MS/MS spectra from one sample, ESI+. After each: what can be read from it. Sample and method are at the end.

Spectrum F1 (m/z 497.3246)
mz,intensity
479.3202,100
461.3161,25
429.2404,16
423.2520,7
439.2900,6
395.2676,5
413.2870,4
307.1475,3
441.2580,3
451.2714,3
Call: The ion is C31H45O5+. This scan alone may not settle the call. Retention time: 6.1 min.

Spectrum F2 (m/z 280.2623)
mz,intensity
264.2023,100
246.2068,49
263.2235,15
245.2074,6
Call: Best ion formula, uncertain: C18H34NO+. Some main peaks are unassigned, so the spectrum may be mixed. Retention time: 5.9 min.

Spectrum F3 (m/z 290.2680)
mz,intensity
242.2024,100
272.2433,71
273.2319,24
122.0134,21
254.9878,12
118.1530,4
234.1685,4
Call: Best ion formula, uncertain: C16H36NO3+. This scan alone may not settle the call. Some main peaks are unassigned, so the spectrum may be mixed. Retention time: 6.2 min.

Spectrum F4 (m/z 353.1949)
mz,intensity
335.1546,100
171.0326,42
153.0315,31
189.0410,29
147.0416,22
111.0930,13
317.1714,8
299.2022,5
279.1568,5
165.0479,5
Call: The ion is C19H29O6+. This scan alone may not settle the call. Some main peaks are unassigned, so the spectrum may be mixed. Retention time: 6.3 min.

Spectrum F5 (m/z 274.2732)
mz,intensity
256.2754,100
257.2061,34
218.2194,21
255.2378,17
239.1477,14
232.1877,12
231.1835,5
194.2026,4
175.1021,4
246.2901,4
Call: Best ion formula, uncertain: C16H36NO2+. Some main peaks are unassigned, so the spectrum may be mixed. Retention time: 6.3 min.

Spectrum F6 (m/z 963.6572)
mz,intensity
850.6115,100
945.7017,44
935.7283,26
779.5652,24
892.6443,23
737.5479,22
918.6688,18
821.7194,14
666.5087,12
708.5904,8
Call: Best ion formula, uncertain: C48H87N10O10+. Another ion of the same compound would help confirm this. (p = 0.66). Retention time: 5.8 min.
Annotated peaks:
892.6443 = C47H86N7O9+ loss of CHN3O

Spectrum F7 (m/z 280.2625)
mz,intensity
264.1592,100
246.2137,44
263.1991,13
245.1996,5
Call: The ion is C18H34NO+. This scan alone may not settle the call. Some main peaks are unassigned, so the spectrum may be mixed. Retention time: 6.2 min.

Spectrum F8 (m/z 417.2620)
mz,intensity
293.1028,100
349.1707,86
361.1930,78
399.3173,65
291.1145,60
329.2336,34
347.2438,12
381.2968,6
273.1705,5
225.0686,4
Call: The ion is C25H37O5+. This scan alone may not settle the call. Some main peaks are unassigned, so the spectrum may be mixed. Retention time: 6.4 min.

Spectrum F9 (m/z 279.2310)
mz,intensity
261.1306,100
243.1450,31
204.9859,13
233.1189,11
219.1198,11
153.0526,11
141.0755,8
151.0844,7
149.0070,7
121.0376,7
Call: The ion is C18H31O2+. This scan alone may not settle the call. Some main peaks are unassigned, so the spectrum may be mixed. Retention time: 6.2 min.

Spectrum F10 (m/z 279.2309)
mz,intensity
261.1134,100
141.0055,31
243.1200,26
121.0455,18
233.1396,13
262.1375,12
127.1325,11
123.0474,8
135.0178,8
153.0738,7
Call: The ion is C18H31O2+. This scan alone may not settle the call. Some main peaks are unassigned, so the spectrum may be mixed. Retention time: 6.0 min.

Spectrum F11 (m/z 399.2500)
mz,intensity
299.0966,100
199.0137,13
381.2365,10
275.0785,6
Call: Best ion formula, uncertain: C18H40O7P+. This scan alone may not settle the call. Some main peaks are unassigned, so the spectrum may be mixed. Retention time: 6.1 min.

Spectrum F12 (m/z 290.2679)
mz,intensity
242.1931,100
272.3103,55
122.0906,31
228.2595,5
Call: Best ion formula, uncertain: C16H36NO3+. This scan alone may not settle the call. Some main peaks are unassigned, so the spectrum may be mixed. Retention time: 5.9 min.

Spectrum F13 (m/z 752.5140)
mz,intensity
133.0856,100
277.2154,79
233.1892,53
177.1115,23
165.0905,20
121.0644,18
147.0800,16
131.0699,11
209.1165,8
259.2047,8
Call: Tentatively CC(C)(C)CC(C)(C)c1ccc(OCCOCCOCCOCCOCCOCCOCCOCCOCCOCCOCCOCCO)cc1 or a related isomer (C38H70O13, [M+NH4]+). (p = 0.51). Retention time: 5.8 min.
Annotated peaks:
277.2154 = C18H29O2+
259.2047 = C18H27O+
233.1892 = C16H25O+
209.1165 = C12H17O3+
177.1115 = C8H17O4+
165.0905 = C10H13O2+
147.0800 = C10H11O+
133.0856 = C6H13O3+
131.0699 = C6H11O3+
121.0644 = C8H9O+
Ranked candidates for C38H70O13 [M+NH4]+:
CC(C)(C)CC(C)(C)c1ccc(OCCOCCOCCOCCOCCOCCOCCOCCOCCOCCOCCOCCO)cc1, p=42%
CCCCCCCCc1ccc(OCCOCCOCCOCCOCCOCCOCCOCCOCCOCCOCCOCCO)cc1, p=17%
something else, p=41%

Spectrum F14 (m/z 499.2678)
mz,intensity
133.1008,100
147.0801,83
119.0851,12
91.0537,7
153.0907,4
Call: Best ion formula, uncertain: C29H39O7+. (p = 0.63). Retention time: 5.9 min.
Annotated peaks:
153.0907 = C9H13O2+
147.0801 = C10H11O+
133.1008 = C10H13+
119.0851 = C9H11+
91.0537 = C7H7+

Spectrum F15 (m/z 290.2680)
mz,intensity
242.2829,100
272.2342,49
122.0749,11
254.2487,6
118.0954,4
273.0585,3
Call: Best ion formula, uncertain: C16H36NO3+. This scan alone may not settle the call. Retention time: 6.0 min.

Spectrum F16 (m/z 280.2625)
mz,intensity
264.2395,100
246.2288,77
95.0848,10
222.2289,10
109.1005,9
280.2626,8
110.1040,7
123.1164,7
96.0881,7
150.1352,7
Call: The ion is C18H34NO+. This scan alone may not settle the call. Some main peaks are unassigned, so the spectrum may be mixed. Retention time: 6.2 min.

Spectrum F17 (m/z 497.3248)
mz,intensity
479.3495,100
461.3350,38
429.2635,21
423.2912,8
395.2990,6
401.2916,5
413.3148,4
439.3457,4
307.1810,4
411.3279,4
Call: The ion is C31H45O5+. This scan alone may not settle the call. Some main peaks are unassigned, so the spectrum may be mixed. Retention time: 6.2 min.

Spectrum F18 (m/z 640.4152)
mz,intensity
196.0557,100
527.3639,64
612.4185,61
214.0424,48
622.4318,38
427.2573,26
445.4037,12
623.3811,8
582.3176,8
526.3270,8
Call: [M+H]+ of C33H57N3O9; best candidate, uncertain: Enniatin B, CC(C)C1OC(=O)C(C(C)C)N(C)C(=O)C(C(C)C)OC(=O)C(C(C)C)N(C)C(=O)C(C(C)C)OC(=O)C(C(C)C)N(C)C1=O. This scan alone may not settle the call. (p = 0.59). Retention time: 6.1 min.
Annotated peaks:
612.4185 = C32H58N3O8+ loss of CO
526.3270 = C30H44N3O5+
445.4037 = C30H53O2+
196.0557 = C4H10N3O6+
Ranked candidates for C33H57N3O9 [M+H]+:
Enniatin B, CC(C)C1OC(=O)C(C(C)C)N(C)C(=O)C(C(C)C)OC(=O)C(C(C)C)N(C)C(=O)C(C(C)C)OC(=O)C(C(C)C)N(C)C1=O, p=59%
CCC(C)C1OC(=O)C(C(C)C)NC(=O)C(C(C)C)OC(=O)C(C(C)C)N(C)C(=O)C(C(C)C)OC(=O)C(C(C)C)N(C)C1=O, p=5%
CCCC1OC(=O)C(C(C)C)N(C)C(=O)C(CCC)OC(=O)C(C(C)C)N(C)C(=O)C(CCC)OC(=O)C(C(C)C)N(C)C1=O, p=5%
something else, p=31%

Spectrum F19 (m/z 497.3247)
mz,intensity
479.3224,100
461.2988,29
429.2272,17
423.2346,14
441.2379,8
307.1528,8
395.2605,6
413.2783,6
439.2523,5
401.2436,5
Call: The ion is C31H45O5+. This scan alone may not settle the call. Some main peaks are unassigned, so the spectrum may be mixed. Retention time: 5.9 min.

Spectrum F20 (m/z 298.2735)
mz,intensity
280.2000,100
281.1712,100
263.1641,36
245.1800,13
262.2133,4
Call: Best ion formula, uncertain: C18H36NO2+. This scan alone may not settle the call. Some main peaks are unassigned, so the spectrum may be mixed. Retention time: 5.9 min.

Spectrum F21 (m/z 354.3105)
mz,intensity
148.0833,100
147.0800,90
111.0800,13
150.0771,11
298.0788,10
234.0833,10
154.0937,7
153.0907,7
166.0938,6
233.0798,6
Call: Low-mass fragments fit 150.0771 C6H8N5+, 111.0800 C7H11O+. No confident formula. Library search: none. Retention time: 6.3 min.

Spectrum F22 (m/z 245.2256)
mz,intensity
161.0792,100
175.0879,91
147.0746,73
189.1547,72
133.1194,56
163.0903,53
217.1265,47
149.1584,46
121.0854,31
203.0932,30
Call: The ion is C18H29+. This scan alone may not settle the call. Some main peaks are unassigned, so the spectrum may be mixed. Retention time: 6.1 min.

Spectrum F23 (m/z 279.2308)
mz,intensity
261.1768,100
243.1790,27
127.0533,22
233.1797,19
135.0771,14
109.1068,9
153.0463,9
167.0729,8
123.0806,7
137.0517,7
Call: The ion is C18H31O2+. This scan alone may not settle the call. Some main peaks are unassigned, so the spectrum may be mixed. Retention time: 6.4 min.

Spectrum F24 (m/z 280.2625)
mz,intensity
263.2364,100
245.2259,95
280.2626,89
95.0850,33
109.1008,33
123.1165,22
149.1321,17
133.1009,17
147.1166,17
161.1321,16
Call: C18H34NO+; most likely C18H33NO as [M+H]+. No structure assigned. (p = 0.87). Retention time: 6.0 min.
Annotated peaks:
280.2626 = precursor
263.2364 = C18H31O+ loss of NH3
245.2259 = C18H29+ loss of H2O + NH3
149.1321 = C11H17+
147.1166 = C11H15+
133.1009 = C10H13+
123.1165 = C9H15+
109.1008 = C8H13+
95.0850 = C7H11+

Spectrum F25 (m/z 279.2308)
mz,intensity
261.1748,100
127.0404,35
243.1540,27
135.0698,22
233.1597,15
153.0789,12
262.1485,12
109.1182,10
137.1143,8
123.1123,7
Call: The ion is C18H31O2+. This scan alone may not settle the call. Some main peaks are unassigned, so the spectrum may be mixed. Retention time: 5.9 min.

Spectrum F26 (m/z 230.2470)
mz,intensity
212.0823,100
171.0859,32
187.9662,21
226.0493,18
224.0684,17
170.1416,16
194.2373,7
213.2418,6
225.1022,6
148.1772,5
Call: Best ion formula, uncertain: C14H32NO+. Some main peaks are unassigned, so the spectrum may be mixed. Retention time: 5.8 min.

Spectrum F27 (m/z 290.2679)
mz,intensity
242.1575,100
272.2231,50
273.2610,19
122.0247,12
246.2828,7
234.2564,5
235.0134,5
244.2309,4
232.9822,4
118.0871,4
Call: Best ion formula, uncertain: C16H36NO3+. Some main peaks are unassigned, so the spectrum may be mixed. Retention time: 6.4 min.

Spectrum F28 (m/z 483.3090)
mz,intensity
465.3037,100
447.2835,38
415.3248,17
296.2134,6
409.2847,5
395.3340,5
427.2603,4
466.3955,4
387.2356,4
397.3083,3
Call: The ion is C30H43O5+. This scan alone may not settle the call. Retention time: 5.8 min.

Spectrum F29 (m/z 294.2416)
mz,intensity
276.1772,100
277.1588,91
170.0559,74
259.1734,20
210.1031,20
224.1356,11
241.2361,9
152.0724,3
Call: The ion is C18H32NO2+. This scan alone may not settle the call. Some main peaks are unassigned, so the spectrum may be mixed. Retention time: 5.8 min.

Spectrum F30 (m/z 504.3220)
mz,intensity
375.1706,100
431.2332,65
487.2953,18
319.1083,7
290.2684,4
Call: Best ion formula, uncertain: C29H47NO4P+. (p = 0.59). Retention time: 6.2 min.
Annotated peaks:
487.2953 = C29H44O4P+ loss of NH3
431.2332 = C25H36O4P+ loss of C4H11N
375.1706 = C21H28O4P+
319.1083 = C17H20O4P+
Ranked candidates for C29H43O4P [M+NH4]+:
CC(C)(C)c1cc2c(c(C(C)(C)C)c1)OP(=O)(O)Oc1c(cc(C(C)(C)C)cc1C(C)(C)C)C2, p=47%
something else, p=53%

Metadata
Source given for the study: soil microbial community
Acquired on: LTQ Orbitrap Velos Pro
Preparation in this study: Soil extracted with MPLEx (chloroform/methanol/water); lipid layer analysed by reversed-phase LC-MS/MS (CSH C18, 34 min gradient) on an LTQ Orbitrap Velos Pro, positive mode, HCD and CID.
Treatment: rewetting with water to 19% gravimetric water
Time: 20 min after wet-up
Material: arid grassland soil
Method: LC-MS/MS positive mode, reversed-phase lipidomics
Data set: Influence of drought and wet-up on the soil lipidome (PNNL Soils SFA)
